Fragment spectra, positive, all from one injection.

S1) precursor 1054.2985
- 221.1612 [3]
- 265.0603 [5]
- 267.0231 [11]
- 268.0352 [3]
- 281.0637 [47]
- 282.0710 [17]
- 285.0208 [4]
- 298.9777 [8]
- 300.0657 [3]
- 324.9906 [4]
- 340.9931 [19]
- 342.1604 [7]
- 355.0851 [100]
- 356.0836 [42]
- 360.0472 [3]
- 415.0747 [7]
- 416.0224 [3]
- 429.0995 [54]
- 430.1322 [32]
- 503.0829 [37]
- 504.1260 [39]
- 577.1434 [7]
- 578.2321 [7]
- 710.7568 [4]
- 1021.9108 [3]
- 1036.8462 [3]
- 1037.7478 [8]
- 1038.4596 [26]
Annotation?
Likely siloxane background ion. This scan alone may not settle the call. It comes off at 1501 s.

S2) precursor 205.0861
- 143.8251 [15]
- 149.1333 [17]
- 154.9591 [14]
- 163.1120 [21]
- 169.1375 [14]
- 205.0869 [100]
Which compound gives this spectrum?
Tentative composition C12H13O3+. It comes off at 1532 s.

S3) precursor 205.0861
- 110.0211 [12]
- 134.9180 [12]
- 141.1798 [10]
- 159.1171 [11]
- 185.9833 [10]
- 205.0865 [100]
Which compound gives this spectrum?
The ion is C12H13O3+. This scan alone may not settle the call. It comes off at 1451 s.

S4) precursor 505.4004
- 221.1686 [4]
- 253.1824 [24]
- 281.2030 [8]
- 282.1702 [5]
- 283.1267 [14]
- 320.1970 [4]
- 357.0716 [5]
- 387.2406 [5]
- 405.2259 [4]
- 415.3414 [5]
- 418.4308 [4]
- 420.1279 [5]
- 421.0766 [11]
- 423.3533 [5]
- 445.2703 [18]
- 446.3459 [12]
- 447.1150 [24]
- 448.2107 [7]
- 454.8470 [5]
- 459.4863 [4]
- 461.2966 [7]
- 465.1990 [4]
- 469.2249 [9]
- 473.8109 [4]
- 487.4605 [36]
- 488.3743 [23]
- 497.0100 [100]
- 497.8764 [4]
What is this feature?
Tentative composition C30H53N2O4+. This scan alone may not settle the call. It comes off at 1523 s.

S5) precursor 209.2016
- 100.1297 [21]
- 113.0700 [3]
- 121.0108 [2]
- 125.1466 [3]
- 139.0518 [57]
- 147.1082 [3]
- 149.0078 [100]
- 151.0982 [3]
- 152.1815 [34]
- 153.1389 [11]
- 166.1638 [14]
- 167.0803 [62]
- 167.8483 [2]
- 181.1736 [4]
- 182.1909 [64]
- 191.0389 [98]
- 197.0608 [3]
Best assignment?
The ion is C13H25N2+. This scan alone may not settle the call. Some main peaks are unassigned, so the spectrum may be mixed. It comes off at 1513 s.

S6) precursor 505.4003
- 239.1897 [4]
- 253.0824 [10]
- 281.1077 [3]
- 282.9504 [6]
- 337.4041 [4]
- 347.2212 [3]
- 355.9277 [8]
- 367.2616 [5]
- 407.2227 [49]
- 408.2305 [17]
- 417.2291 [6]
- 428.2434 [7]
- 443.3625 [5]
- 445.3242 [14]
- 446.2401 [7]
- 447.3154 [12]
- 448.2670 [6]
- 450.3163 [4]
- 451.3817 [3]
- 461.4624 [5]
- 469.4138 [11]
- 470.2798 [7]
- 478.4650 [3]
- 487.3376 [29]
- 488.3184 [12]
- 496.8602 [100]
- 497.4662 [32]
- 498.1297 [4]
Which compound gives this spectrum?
Tentative composition C30H53N2O4+. This scan alone may not settle the call. Some main peaks are unassigned, so the spectrum may be mixed. It comes off at 1447 s.

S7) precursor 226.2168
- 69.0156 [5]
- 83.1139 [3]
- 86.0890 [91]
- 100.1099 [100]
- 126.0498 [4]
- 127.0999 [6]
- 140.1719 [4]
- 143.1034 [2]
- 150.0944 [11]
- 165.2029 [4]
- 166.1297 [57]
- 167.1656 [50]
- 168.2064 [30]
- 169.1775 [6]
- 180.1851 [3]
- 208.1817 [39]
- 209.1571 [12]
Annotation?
Tentative composition C14H28NO+. This scan alone may not settle the call. Some main peaks are unassigned, so the spectrum may be mixed. It comes off at 1535 s.

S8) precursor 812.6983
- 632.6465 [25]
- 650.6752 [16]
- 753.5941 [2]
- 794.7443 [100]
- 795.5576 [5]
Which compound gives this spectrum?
Tentative composition C48H94NO8+. This scan alone may not settle the call. Some main peaks are unassigned, so the spectrum may be mixed. It comes off at 1464 s.

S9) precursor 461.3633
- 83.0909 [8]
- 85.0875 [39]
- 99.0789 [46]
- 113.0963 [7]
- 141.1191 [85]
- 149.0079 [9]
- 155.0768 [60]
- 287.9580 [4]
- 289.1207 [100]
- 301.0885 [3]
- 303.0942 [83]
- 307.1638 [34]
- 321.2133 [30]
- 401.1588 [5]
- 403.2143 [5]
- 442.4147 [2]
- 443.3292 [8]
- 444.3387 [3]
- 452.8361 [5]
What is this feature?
The ion is C29H49O4+. This scan alone may not settle the call. Some main peaks are unassigned, so the spectrum may be mixed. It comes off at 1534 s.

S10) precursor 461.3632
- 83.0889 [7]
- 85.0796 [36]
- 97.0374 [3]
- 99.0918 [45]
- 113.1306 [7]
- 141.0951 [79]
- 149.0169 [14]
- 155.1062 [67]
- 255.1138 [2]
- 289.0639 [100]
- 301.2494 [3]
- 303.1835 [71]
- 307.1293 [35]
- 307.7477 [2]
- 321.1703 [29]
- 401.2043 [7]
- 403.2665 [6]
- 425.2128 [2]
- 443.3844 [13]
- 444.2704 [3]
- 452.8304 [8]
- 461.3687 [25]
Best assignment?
The ion is C29H49O4+. This scan alone may not settle the call. Some main peaks are unassigned, so the spectrum may be mixed. It comes off at 1469 s.

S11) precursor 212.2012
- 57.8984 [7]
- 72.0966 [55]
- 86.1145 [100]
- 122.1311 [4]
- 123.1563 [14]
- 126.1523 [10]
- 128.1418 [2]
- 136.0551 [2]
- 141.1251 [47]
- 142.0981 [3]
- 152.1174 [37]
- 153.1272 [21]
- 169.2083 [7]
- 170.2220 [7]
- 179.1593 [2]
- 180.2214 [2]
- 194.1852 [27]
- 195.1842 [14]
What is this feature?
Tentative composition C13H26NO+. Some main peaks are unassigned, so the spectrum may be mixed. It comes off at 1536 s.

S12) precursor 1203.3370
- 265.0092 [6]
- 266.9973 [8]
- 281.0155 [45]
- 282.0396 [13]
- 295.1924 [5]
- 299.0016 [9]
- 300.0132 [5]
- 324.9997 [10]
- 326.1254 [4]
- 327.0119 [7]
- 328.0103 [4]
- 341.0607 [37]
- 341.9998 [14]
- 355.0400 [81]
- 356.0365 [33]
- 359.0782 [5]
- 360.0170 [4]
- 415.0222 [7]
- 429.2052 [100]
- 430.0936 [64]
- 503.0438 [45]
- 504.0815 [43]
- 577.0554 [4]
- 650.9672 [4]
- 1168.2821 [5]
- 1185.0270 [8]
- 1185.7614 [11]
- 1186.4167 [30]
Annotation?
Likely siloxane background ion. This scan alone may not settle the call. It comes off at 1546 s.

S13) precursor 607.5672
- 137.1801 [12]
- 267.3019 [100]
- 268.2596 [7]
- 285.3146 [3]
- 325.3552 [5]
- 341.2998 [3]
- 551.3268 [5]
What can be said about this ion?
Tentative composition C39H75O4+. This scan alone may not settle the call. It comes off at 1493 s.

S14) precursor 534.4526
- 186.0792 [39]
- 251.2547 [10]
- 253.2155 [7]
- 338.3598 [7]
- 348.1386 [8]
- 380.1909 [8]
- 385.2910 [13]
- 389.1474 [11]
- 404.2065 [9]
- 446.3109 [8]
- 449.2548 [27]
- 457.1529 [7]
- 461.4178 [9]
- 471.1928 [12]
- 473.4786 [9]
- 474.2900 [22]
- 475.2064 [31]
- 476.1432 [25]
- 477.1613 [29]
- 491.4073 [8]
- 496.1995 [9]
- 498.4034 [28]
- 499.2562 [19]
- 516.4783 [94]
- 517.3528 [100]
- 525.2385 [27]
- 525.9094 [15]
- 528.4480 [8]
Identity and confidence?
Tentative composition C33H60NO4+. This scan alone may not settle the call. It comes off at 1521 s.

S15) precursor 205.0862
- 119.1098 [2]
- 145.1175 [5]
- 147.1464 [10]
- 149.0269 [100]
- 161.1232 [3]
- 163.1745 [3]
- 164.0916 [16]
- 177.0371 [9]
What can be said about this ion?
Ion C12H13O3+, likely [M+H]+ of C12H12O3; structure open. Some main peaks are unassigned, so the spectrum may be mixed. It comes off at 1491 s.

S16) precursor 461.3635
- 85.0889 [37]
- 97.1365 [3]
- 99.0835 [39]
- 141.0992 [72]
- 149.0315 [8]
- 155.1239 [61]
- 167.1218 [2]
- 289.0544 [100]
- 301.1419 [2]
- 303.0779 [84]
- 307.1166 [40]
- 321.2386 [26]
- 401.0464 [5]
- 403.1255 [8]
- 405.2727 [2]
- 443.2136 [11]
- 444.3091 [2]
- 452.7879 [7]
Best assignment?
The ion is C29H49O4+. This scan alone may not settle the call. Some main peaks are unassigned, so the spectrum may be mixed. It comes off at 1494 s.

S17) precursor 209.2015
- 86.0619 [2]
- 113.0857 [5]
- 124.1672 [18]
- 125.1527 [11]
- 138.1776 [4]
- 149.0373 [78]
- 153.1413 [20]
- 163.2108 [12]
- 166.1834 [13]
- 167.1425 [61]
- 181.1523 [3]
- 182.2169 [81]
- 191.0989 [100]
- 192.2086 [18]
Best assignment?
The ion is C13H25N2+. This scan alone may not settle the call. Some main peaks are unassigned, so the spectrum may be mixed. It comes off at 1477 s.

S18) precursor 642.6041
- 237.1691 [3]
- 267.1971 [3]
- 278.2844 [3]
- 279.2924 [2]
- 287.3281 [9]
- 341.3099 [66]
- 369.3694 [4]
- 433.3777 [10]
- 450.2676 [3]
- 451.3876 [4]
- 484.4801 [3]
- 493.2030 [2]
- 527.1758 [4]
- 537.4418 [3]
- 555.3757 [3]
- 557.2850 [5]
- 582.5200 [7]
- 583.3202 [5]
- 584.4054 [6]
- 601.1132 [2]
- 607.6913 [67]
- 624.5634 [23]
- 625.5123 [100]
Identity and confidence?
Tentative composition C39H80NO5+. It comes off at 1497 s.

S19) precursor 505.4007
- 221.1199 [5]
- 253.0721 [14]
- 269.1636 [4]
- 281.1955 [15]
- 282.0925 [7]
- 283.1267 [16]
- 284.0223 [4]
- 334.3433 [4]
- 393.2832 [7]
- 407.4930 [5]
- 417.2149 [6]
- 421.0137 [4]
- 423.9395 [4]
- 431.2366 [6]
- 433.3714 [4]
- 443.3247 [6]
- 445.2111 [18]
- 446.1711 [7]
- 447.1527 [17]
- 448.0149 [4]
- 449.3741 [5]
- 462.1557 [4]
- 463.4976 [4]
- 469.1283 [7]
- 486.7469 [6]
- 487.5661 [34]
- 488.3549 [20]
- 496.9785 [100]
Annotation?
Tentative composition C30H53N2O4+. This scan alone may not settle the call. Some main peaks are unassigned, so the spectrum may be mixed. It comes off at 1500 s.

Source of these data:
Sample origin: Homo sapiens
Instrument: LTQ Velos ETD
Study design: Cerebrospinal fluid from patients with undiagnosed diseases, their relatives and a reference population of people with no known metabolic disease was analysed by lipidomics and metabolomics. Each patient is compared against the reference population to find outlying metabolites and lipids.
Method: LC-MS/MS lipidomics, positive mode
Material: cerebrospinal fluid
Clinical group: reference population, no known metabolic disease
Project: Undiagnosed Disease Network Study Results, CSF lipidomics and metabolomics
